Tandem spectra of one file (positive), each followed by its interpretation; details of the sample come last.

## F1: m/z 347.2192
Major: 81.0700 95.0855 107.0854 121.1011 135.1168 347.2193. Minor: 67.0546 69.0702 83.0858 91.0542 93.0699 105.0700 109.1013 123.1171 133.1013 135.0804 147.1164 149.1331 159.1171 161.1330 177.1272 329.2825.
Likely formula C19H32O4 ([M+Na]+, ion C19H32NaO4+). Observed at 386 s.
Peaks:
- m/z 347.2193 precursor
- m/z 177.1272 C12H17O+
- m/z 161.1330 C12H17+
- m/z 159.1171 C12H15+
- m/z 149.1331 C11H17+
- m/z 147.1164 C11H15+
- m/z 135.0804 C9H11O+
- m/z 133.1013 C10H13+
- m/z 123.1171 C9H15+
- m/z 109.1013 C8H13+
- m/z 107.0854 C8H11+
- m/z 105.0700 C8H9+
- m/z 95.0855 C7H11+
- m/z 93.0699 C7H9+
- m/z 91.0542 C7H7+
- m/z 83.0858 C6H11+
- m/z 81.0700 C6H9+
- m/z 69.0702 C5H9+
- m/z 67.0546 C5H7+

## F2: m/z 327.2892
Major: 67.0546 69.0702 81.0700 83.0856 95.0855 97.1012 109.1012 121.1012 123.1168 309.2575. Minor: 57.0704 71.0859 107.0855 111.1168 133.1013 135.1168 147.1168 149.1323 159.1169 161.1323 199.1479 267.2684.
Likely formula C20H38O3 ([M+H]+, ion C20H39O3+). Observed at 389 s.
Peaks:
- m/z 267.2684 C18H35O+
- m/z 161.1323 C12H17+
- m/z 159.1169 C12H15+
- m/z 149.1323 C11H17+
- m/z 147.1168 C11H15+
- m/z 133.1013 C10H13+
- m/z 123.1168 C9H15+
- m/z 111.1168 C8H15+
- m/z 109.1012 C8H13+
- m/z 107.0855 C8H11+
- m/z 97.1012 C7H13+
- m/z 95.0855 C7H11+
- m/z 83.0856 C6H11+
- m/z 81.0700 C6H9+
- m/z 71.0859 C5H11+
- m/z 69.0702 C5H9+
- m/z 67.0546 C5H7+
- m/z 57.0704 C4H9+

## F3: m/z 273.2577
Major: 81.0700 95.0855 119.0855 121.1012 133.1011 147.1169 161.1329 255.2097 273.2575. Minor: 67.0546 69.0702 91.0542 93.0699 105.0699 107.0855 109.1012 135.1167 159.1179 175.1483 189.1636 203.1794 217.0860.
The ion is C20H33+. Observed at 390 s.
Peaks:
- m/z 273.2575 precursor
- m/z 203.1794 C15H23+
- m/z 189.1636 C14H21+
- m/z 175.1483 C13H19+
- m/z 161.1329 C12H17+
- m/z 147.1169 C11H15+
- m/z 133.1011 C10H13+
- m/z 119.0855 C9H11+
- m/z 109.1012 C8H13+
- m/z 107.0855 C8H11+
- m/z 105.0699 C8H9+
- m/z 95.0855 C7H11+
- m/z 93.0699 C7H9+
- m/z 91.0542 C7H7+
- m/z 81.0700 C6H9+
- m/z 69.0702 C5H9+
- m/z 67.0546 C5H7+

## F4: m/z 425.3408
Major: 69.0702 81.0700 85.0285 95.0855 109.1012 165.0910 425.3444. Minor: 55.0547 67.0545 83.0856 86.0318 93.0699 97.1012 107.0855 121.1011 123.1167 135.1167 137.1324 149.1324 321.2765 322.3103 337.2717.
Tentatively alpha-Tocotrienol, CC(C)=CCCC(C)=CCCC(C)=CCCC1(C)CCc2c(C)c(O)c(C)c(C)c2O1 or a related isomer (C29H44O2, [M+H]+). Class: Prenol lipids. Observed at 391 s.
Ranked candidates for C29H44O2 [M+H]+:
- alpha-Tocotrienol, CC(C)=CCCC(C)=CCCC(C)=CCCC1(C)CCc2c(C)c(O)c(C)c(C)c2O1 (24%)
- C=C(CCC=C(C)CCC=C(C)CCC=C(C)C)CCc1c(C)c(O)c(C)c(C)c1O (6%)
- C=CC(=C(C)CCC=C(C)CCCC(C)C)C1(C)CCc2c(C)c(O)c(C)c(C)c2O1 (4%)
- none of these (66%)
Peaks:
- m/z 425.3444 precursor
- m/z 165.0910 C10H13O2+
- m/z 149.1324 C11H17+
- m/z 137.1324 C10H17+
- m/z 123.1167 C9H15+
- m/z 109.1012 C8H13+
- m/z 107.0855 C8H11+
- m/z 97.1012 C7H13+
- m/z 95.0855 C7H11+
- m/z 93.0699 C7H9+
- m/z 85.0285 C4H5O2+
- m/z 83.0856 C6H11+
- m/z 81.0700 C6H9+
- m/z 69.0702 C5H9+
- m/z 67.0545 C5H7+
- m/z 55.0547 C4H7+

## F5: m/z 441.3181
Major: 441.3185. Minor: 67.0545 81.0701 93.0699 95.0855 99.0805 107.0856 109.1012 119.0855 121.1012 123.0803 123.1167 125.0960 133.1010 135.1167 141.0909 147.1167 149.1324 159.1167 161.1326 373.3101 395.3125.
Neutral losses: CH2O2 to 395.3125. Fragments with one fitting formula: 161.1326 C12H17+, 159.1167 C12H15+, 149.1324 C11H17+, 147.1167 C11H15+, 141.0909 C8H13O2+, 133.1010 C10H13+, 125.0960 C8H13O+, 123.1167 C9H15+, 123.0803 C8H11O+, 119.0855 C9H11+, 109.1012 C8H13+, 107.0856 C8H11+, 99.0805 C6H11O+, 95.0855 C7H11+, 93.0699 C7H9+, 81.0701 C6H9+, 67.0545 C5H7+. Observed at 391 s.

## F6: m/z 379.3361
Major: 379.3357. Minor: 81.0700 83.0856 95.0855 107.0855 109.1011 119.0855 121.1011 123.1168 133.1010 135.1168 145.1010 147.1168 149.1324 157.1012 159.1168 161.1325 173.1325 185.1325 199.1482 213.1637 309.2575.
Tentative composition C28H43+. Observed at 392 s.
Peaks:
- m/z 379.3357 precursor
- m/z 309.2575 C23H33+
- m/z 213.1637 C16H21+
- m/z 199.1482 C15H19+
- m/z 185.1325 C14H17+
- m/z 173.1325 C13H17+
- m/z 161.1325 C12H17+
- m/z 159.1168 C12H15+
- m/z 157.1012 C12H13+
- m/z 149.1324 C11H17+
- m/z 147.1168 C11H15+
- m/z 145.1010 C11H13+
- m/z 133.1010 C10H13+
- m/z 123.1168 C9H15+
- m/z 119.0855 C9H11+
- m/z 109.1011 C8H13+
- m/z 107.0855 C8H11+
- m/z 95.0855 C7H11+
- m/z 83.0856 C6H11+
- m/z 81.0700 C6H9+

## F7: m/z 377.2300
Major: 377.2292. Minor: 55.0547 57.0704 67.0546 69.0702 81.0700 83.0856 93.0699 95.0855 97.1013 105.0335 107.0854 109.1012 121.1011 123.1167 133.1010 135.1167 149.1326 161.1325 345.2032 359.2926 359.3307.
Tentative composition C20H34NaO5+. Observed at 393 s.
Peaks:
- m/z 377.2292 precursor
- m/z 345.2032 C19H30NaO4+
- m/z 161.1325 C12H17+
- m/z 149.1326 C11H17+
- m/z 133.1010 C10H13+
- m/z 123.1167 C9H15+
- m/z 109.1012 C8H13+
- m/z 107.0854 C8H11+
- m/z 105.0335 C7H5O+
- m/z 97.1013 C7H13+
- m/z 95.0855 C7H11+
- m/z 93.0699 C7H9+
- m/z 83.0856 C6H11+
- m/z 81.0700 C6H9+
- m/z 69.0702 C5H9+
- m/z 67.0546 C5H7+
- m/z 57.0704 C4H9+
- m/z 55.0547 C4H7+

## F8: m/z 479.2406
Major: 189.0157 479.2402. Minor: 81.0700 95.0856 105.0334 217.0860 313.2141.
Likely formula C27H36O6 ([M+Na]+, ion C27H36NaO6+). Observed at 394 s.
Peaks:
- m/z 479.2402 precursor
- m/z 313.2141 C19H30NaO2+
- m/z 217.0860 C13H13O3+
- m/z 189.0157 C8H6NaO4+
- m/z 105.0334 C7H5O+
- m/z 95.0856 C7H11+
- m/z 81.0700 C6H9+

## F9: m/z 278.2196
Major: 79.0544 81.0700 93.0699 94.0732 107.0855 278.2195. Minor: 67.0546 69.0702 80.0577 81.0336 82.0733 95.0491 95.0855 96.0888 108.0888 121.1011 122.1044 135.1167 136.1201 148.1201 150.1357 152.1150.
The ion is C18H29O2+. What was isolated is the M+1 isotope of that ion. Observed at 395 s.

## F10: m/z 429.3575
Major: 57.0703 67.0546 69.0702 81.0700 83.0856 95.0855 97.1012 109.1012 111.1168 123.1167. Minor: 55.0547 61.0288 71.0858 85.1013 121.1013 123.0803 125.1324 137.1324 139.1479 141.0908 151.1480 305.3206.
Tentatively the lipid MG 22:1;O (C25H48O5, [M+H]+). Observed at 397 s.
Peaks:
- m/z 305.3206 C22H41+
- m/z 151.1480 C11H19+
- m/z 141.0908 C8H13O2+
- m/z 139.1479 C10H19+
- m/z 137.1324 C10H17+
- m/z 125.1324 C9H17+
- m/z 123.1167 C9H15+
- m/z 123.0803 C8H11O+
- m/z 111.1168 C8H15+
- m/z 109.1012 C8H13+
- m/z 97.1012 C7H13+
- m/z 95.0855 C7H11+
- m/z 85.1013 C6H13+
- m/z 83.0856 C6H11+
- m/z 81.0700 C6H9+
- m/z 71.0858 C5H11+
- m/z 69.0702 C5H9+
- m/z 67.0546 C5H7+
- m/z 61.0288 C2H5O2+
- m/z 57.0703 C4H9+
- m/z 55.0547 C4H7+

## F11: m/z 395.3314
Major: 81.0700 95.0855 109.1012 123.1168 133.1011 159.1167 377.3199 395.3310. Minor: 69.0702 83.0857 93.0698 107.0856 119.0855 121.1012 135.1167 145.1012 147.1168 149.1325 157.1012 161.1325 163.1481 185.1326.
Neutral losses: H2O to 377.3199. Fragments with one fitting formula: 163.1481 C12H19+, 161.1325 C12H17+, 159.1167 C12H15+, 157.1012 C12H13+, 149.1325 C11H17+, 147.1168 C11H15+, 145.1012 C11H13+, 133.1011 C10H13+, 123.1168 C9H15+, 119.0855 C9H11+, 109.1012 C8H13+, 107.0856 C8H11+, 95.0855 C7H11+, 93.0698 C7H9+, 83.0857 C6H11+, 81.0700 C6H9+, 69.0702 C5H9+. Observed at 398 s.

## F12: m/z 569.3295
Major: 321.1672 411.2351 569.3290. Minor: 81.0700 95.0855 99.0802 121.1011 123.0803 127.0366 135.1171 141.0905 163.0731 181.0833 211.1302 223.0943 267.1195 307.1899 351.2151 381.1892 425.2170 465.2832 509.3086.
Tentative composition C28H50NaO10+. This spectrum alone may not be enough to confirm it. Observed at 398 s.
Peaks:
- m/z 569.3290 precursor
- m/z 509.3086 C26H46NaO8+
- m/z 411.2351 C20H36NaO7+
- m/z 381.1892 C18H30NaO7+
- m/z 351.2151 C18H32NaO5+
- m/z 321.1672 C16H26NaO5+
- m/z 307.1899 C18H27O4+
- m/z 267.1195 C12H20NaO5+
- m/z 223.0943 C10H16NaO4+
- m/z 211.1302 C10H20NaO3+
- m/z 181.0833 C8H14NaO3+
- m/z 163.0731 C8H12NaO2+
- m/z 141.0905 C8H13O2+
- m/z 127.0366 C4H8NaO3+
- m/z 123.0803 C8H11O+
- m/z 99.0802 C6H11O+
- m/z 95.0855 C7H11+
- m/z 81.0700 C6H9+

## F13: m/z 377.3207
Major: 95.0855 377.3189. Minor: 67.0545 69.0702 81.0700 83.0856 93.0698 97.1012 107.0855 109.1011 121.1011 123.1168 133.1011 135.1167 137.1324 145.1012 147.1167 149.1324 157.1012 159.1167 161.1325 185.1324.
Tentative composition C28H41+. This scan alone may not settle the call. Observed at 398 s.
Ranked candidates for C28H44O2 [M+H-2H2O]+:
- 5,6-Epoxyergosterol, CC(C)C(C)C=CC(C)C1CCC2C3=CC4OC45CC(O)CCC5(C)C3CCC21C (11%)
- none of these (89%)
Peaks:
- m/z 377.3189 precursor
- m/z 185.1324 C14H17+
- m/z 161.1325 C12H17+
- m/z 159.1167 C12H15+
- m/z 157.1012 C12H13+
- m/z 149.1324 C11H17+
- m/z 147.1167 C11H15+
- m/z 145.1012 C11H13+
- m/z 137.1324 C10H17+
- m/z 133.1011 C10H13+
- m/z 123.1168 C9H15+
- m/z 109.1011 C8H13+
- m/z 107.0855 C8H11+
- m/z 97.1012 C7H13+
- m/z 95.0855 C7H11+
- m/z 93.0698 C7H9+
- m/z 83.0856 C6H11+
- m/z 81.0700 C6H9+
- m/z 69.0702 C5H9+
- m/z 67.0545 C5H7+

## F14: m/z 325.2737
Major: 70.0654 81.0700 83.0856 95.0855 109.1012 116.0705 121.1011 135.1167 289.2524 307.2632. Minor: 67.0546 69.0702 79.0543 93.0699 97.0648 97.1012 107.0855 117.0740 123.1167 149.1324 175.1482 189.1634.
Neutral losses: H2O to 307.2632, 2 H2O to 289.2524. Fragments with one fitting formula: 149.1324 C11H17+, 123.1167 C9H15+, 116.0705 C5H10NO2+, 109.1012 C8H13+, 107.0855 C8H11+, 97.1012 C7H13+, 97.0648 C6H9O+, 95.0855 C7H11+, 93.0699 C7H9+, 83.0856 C6H11+, 81.0700 C6H9+, 79.0543 C6H7+, 70.0654 C4H8N+, 69.0702 C5H9+, 67.0546 C5H7+. Possible markers: 70.0654 (proline immonium). Observed at 399 s.

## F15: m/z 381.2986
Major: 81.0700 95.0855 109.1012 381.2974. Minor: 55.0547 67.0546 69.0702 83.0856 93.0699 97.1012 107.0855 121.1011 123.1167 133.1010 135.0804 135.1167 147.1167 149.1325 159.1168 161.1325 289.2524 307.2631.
Fragments with one fitting formula: 161.1325 C12H17+, 159.1168 C12H15+, 149.1325 C11H17+, 147.1167 C11H15+, 135.0804 C9H11O+, 133.1010 C10H13+, 123.1167 C9H15+, 109.1012 C8H13+, 107.0855 C8H11+, 97.1012 C7H13+, 95.0855 C7H11+, 93.0699 C7H9+, 83.0856 C6H11+, 81.0700 C6H9+, 69.0702 C5H9+, 67.0546 C5H7+, 55.0547 C4H7+. Observed at 399 s.

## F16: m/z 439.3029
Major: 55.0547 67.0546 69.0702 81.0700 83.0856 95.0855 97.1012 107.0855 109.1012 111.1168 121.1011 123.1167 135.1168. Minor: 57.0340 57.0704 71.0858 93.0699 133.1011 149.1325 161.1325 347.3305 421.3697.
Fragments with one fitting formula: 161.1325 C12H17+, 149.1325 C11H17+, 133.1011 C10H13+, 123.1167 C9H15+, 111.1168 C8H15+, 109.1012 C8H13+, 107.0855 C8H11+, 97.1012 C7H13+, 95.0855 C7H11+, 93.0699 C7H9+, 83.0856 C6H11+, 81.0700 C6H9+, 71.0858 C5H11+, 69.0702 C5H9+, 67.0546 C5H7+, 57.0704 C4H9+, 57.0340 C3H5O+. Ranked ion formulas (unconfirmed): C29H43OS+, score 0.11; C23H44NaO6+, score 0.10. Observed at 400 s.

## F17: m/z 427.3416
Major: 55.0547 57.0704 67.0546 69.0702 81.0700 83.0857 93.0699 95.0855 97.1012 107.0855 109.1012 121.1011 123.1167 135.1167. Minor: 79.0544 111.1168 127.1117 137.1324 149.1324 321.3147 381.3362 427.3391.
Tentative composition C25H47O5+. Observed at 400 s.
Peaks:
- m/z 427.3391 precursor
- m/z 381.3362 C24H45O3+
- m/z 321.3147 C22H41O+
- m/z 149.1324 C11H17+
- m/z 137.1324 C10H17+
- m/z 127.1117 C8H15O+
- m/z 123.1167 C9H15+
- m/z 111.1168 C8H15+
- m/z 109.1012 C8H13+
- m/z 107.0855 C8H11+
- m/z 97.1012 C7H13+
- m/z 95.0855 C7H11+
- m/z 93.0699 C7H9+
- m/z 83.0857 C6H11+
- m/z 81.0700 C6H9+
- m/z 79.0544 C6H7+
- m/z 69.0702 C5H9+
- m/z 67.0546 C5H7+
- m/z 57.0704 C4H9+
- m/z 55.0547 C4H7+

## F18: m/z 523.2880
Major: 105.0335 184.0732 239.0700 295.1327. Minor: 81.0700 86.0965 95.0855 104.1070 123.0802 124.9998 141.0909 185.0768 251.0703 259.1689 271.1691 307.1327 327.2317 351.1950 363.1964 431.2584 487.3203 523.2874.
Fragments with one fitting formula: 141.0909 C8H13O2+, 123.0802 C8H11O+, 104.1070 C5H14NO+, 95.0855 C7H11+, 86.0965 C5H12N+, 81.0700 C6H9+. Observed at 401 s.

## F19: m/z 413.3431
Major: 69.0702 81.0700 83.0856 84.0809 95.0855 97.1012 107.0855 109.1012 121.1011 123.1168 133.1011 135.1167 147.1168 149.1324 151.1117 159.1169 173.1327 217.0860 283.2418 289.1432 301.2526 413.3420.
Fragments with one fitting formula: 173.1327 C13H17+, 159.1169 C12H15+, 151.1117 C10H15O+, 149.1324 C11H17+, 147.1168 C11H15+, 133.1011 C10H13+, 123.1168 C9H15+, 109.1012 C8H13+, 107.0855 C8H11+, 97.1012 C7H13+, 95.0855 C7H11+, 84.0809 C5H10N+, 83.0856 C6H11+, 81.0700 C6H9+, 69.0702 C5H9+. Possible markers: 84.0809 (lysine or pipecolate immonium). Observed at 401 s.

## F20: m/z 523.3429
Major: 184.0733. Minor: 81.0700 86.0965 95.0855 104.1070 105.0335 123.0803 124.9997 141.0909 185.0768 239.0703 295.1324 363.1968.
Fragments with one fitting formula: 141.0909 C8H13O2+, 123.0803 C8H11O+, 104.1070 C5H14NO+, 95.0855 C7H11+, 86.0965 C5H12N+, 81.0700 C6H9+. Observed at 401 s.

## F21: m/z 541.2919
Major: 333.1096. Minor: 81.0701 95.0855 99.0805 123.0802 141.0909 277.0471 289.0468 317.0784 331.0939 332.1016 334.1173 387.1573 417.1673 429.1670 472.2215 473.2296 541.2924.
Likely formula C33H42O5 ([M+Na]+, ion C33H42NaO5+). Another ion of the same compound would help confirm this. Observed at 402 s.
Peaks:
- m/z 541.2924 precursor
- m/z 473.2296 C28H34NaO5+
- m/z 429.1670 C25H26NaO5+
- m/z 417.1673 C24H26NaO5+
- m/z 387.1573 C23H24NaO4+
- m/z 333.1096 C19H18NaO4+
- m/z 331.0939 C19H16NaO4+
- m/z 317.0784 C18H14NaO4+
- m/z 289.0468 C16H10NaO4+
- m/z 277.0471 C15H10NaO4+
- m/z 141.0909 C8H13O2+
- m/z 123.0802 C8H11O+
- m/z 99.0805 C6H11O+
- m/z 95.0855 C7H11+
- m/z 81.0701 C6H9+

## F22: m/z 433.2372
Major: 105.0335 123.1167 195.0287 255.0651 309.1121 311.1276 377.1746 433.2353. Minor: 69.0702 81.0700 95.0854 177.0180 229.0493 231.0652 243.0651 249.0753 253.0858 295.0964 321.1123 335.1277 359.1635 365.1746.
Tentative composition C28H33O4+. Observed at 403 s.
Peaks:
- m/z 433.2353 precursor
- m/z 377.1746 C24H25O4+
- m/z 365.1746 C23H25O4+
- m/z 359.1635 C24H23O3+
- m/z 335.1277 C21H19O4+
- m/z 321.1123 C20H17O4+
- m/z 311.1276 C19H19O4+
- m/z 309.1121 C19H17O4+
- m/z 295.0964 C18H15O4+
- m/z 255.0651 C15H11O4+
- m/z 253.0858 C16H13O3+
- m/z 243.0651 C14H11O4+
- m/z 231.0652 C13H11O4+
- m/z 229.0493 C13H9O4+
- m/z 177.0180 C9H5O4+
- m/z 123.1167 C9H15+
- m/z 105.0335 C7H5O+
- m/z 95.0854 C7H11+
- m/z 81.0700 C6H9+
- m/z 69.0702 C5H9+

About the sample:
Source given for the study: environmental samples
Mass spectrometer: Q Exactive
Study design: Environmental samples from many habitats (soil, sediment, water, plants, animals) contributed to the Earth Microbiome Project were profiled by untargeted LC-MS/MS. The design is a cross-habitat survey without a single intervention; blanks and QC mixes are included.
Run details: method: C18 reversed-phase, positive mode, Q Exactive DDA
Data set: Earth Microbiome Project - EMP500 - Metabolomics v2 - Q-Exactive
